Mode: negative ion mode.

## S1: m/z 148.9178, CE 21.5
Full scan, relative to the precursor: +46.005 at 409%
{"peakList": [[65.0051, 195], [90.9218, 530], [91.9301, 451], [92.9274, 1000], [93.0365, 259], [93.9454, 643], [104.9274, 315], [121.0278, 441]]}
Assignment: Likely inorganic or metal-containing ion. Elutes at 1385 s.

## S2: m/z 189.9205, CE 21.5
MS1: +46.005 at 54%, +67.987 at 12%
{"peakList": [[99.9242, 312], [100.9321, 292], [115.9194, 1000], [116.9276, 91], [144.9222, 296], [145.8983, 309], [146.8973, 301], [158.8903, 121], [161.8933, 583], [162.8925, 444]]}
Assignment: Likely inorganic or metal-containing ion. Elutes at 1382 s.

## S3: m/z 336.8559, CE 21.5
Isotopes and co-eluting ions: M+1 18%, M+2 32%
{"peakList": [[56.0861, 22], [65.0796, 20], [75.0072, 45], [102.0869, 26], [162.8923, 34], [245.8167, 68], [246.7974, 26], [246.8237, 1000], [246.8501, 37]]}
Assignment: Likely inorganic or metal-containing ion. Elutes at 1384 s.

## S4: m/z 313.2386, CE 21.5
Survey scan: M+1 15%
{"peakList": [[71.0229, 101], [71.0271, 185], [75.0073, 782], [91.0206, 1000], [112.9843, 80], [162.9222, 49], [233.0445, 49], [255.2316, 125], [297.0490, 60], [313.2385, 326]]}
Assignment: Likely formula C18H34O4 ([M-H]-, ion C18H33O4-). Much of the strong signal is not assigned to this ion. Elutes at 1391 s.

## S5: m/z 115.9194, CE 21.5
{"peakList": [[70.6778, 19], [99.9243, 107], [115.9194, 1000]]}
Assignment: Likely inorganic or metal-containing ion. A better scan would help confirm this. Elutes at 1393 s.

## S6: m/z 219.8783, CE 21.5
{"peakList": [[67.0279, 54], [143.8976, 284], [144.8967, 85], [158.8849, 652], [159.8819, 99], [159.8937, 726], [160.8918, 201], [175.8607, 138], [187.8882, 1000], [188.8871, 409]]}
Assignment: Likely inorganic or metal-containing ion. Elutes at 1380 s.

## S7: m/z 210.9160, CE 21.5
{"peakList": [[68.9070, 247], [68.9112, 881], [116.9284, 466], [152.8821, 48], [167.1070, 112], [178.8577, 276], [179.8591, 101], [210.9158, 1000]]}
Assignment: Likely inorganic or metal-containing ion. Elutes at 1381 s.

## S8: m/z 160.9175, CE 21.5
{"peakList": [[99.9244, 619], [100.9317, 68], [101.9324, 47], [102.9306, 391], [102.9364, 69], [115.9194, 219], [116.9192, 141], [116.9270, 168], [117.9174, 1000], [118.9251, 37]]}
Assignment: Likely inorganic or metal-containing ion. The spectrum may be mixed. Elutes at 1382 s.

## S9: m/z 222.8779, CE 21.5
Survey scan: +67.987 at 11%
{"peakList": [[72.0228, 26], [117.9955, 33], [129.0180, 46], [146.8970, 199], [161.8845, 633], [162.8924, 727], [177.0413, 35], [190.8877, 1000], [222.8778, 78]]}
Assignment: Likely inorganic or metal-containing ion. Elutes at 1382 s.

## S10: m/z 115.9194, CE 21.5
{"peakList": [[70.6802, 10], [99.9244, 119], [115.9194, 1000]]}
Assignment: Likely inorganic or metal-containing ion. A better scan would help confirm this. Elutes at 1381 s.

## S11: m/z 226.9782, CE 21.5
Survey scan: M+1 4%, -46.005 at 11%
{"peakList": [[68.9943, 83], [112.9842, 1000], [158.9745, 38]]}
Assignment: Likely inorganic or metal-containing ion. A better scan would help confirm this. Elutes at 1386 s.

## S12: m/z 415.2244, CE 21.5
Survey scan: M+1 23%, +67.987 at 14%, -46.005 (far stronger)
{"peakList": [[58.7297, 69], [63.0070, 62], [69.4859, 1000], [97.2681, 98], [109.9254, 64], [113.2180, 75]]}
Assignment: Best ion formula, uncertain: C23H31N2O5-. Another ion of the same compound would help confirm this. Much of the strong signal is not assigned to this ion. Elutes at 1382 s.

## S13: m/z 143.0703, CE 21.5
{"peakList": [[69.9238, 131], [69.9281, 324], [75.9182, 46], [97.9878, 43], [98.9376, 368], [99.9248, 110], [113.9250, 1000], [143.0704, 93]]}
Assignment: Likely inorganic or metal-containing ion. The spectrum may be mixed. Elutes at 1382 s.

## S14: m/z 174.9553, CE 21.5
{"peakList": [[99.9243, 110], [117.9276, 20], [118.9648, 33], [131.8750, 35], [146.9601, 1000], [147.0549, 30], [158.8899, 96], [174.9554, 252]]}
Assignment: Likely inorganic or metal-containing ion. A better scan would help confirm this. Elutes at 1383 s.

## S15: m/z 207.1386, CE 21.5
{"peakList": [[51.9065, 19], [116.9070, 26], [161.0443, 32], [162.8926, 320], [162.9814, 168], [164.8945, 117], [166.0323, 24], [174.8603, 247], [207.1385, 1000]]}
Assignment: Likely inorganic or metal-containing ion. The spectrum may be mixed. Elutes at 1384 s.

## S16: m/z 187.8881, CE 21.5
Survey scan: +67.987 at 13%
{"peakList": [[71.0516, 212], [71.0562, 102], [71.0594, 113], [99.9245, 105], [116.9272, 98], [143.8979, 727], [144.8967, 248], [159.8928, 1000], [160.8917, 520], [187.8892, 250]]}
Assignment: Likely inorganic or metal-containing ion. Elutes at 1387 s.

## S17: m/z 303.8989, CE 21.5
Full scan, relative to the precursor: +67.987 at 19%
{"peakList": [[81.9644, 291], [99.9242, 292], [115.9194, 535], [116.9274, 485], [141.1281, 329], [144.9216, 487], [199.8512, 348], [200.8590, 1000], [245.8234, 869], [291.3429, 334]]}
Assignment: Likely inorganic or metal-containing ion. Elutes at 1386 s.

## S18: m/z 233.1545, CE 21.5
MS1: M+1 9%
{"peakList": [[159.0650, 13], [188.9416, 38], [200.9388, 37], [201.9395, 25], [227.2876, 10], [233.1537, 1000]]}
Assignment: Likely inorganic or metal-containing ion. A better scan would help confirm this. Elutes at 1386 s.

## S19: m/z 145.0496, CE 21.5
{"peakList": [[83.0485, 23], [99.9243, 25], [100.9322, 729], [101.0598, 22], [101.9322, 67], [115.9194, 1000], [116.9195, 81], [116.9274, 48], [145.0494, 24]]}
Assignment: Likely inorganic or metal-containing ion. The spectrum may be mixed. Elutes at 1383 s.

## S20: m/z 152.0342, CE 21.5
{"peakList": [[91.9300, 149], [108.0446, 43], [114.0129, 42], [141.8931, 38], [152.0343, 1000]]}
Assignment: Likely inorganic or metal-containing ion. A better scan would help confirm this. Elutes at 1390 s.

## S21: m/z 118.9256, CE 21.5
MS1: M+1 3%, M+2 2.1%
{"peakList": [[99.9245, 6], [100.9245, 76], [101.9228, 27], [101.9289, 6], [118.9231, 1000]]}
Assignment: Likely inorganic or metal-containing ion. Elutes at 1383 s.

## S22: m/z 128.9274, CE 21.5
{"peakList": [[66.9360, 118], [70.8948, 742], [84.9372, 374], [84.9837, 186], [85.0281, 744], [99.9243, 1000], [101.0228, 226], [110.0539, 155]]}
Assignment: Likely inorganic or metal-containing ion. The spectrum may be mixed. Elutes at 1383 s.

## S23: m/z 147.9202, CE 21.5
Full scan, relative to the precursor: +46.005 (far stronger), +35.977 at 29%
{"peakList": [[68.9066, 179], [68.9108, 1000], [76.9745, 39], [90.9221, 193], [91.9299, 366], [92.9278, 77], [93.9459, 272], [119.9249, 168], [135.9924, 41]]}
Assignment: Likely inorganic or metal-containing ion. Elutes at 1393 s.

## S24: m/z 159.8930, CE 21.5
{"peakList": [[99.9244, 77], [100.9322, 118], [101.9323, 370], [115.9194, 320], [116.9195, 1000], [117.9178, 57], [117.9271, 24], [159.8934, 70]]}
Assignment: Likely inorganic or metal-containing ion. The spectrum may be mixed. Elutes at 1383 s.

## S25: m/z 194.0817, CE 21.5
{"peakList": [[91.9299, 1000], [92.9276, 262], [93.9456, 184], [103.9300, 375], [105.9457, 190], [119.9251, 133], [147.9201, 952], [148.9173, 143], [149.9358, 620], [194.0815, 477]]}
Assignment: Likely inorganic or metal-containing ion. The spectrum may be mixed. Elutes at 1380 s.

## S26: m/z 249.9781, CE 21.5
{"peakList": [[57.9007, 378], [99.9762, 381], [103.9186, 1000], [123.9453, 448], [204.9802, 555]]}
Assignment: Likely inorganic or metal-containing ion. The spectrum may be mixed. Elutes at 1392 s.

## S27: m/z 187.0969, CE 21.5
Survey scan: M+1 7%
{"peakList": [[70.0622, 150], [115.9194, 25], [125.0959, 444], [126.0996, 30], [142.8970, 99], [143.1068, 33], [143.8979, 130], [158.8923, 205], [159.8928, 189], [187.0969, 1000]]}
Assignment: Likely inorganic or metal-containing ion. A better scan would help confirm this. Elutes at 1387 s.

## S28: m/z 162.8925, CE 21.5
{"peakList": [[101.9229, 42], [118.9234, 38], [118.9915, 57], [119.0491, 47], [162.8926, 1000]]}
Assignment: Likely inorganic or metal-containing ion. A better scan would help confirm this. The spectrum may be mixed. Elutes at 1381 s.

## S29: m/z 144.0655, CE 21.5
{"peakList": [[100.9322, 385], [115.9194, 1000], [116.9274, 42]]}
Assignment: Likely inorganic or metal-containing ion. Elutes at 1385 s.

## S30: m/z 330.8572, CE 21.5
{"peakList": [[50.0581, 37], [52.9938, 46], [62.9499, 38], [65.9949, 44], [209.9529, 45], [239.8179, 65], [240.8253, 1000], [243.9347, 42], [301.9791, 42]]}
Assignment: Likely inorganic or metal-containing ion. A better scan would help confirm this. Elutes at 1382 s.

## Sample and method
Species: Solanum lycopersicum
Mass spectrometer: Thermo Q Exactive Plus Orbitrap
Treatment: control (no waterlogging)
Material: roots
Strain: Moneymaker
Method: C30 reversed phase, negative mode
Extract: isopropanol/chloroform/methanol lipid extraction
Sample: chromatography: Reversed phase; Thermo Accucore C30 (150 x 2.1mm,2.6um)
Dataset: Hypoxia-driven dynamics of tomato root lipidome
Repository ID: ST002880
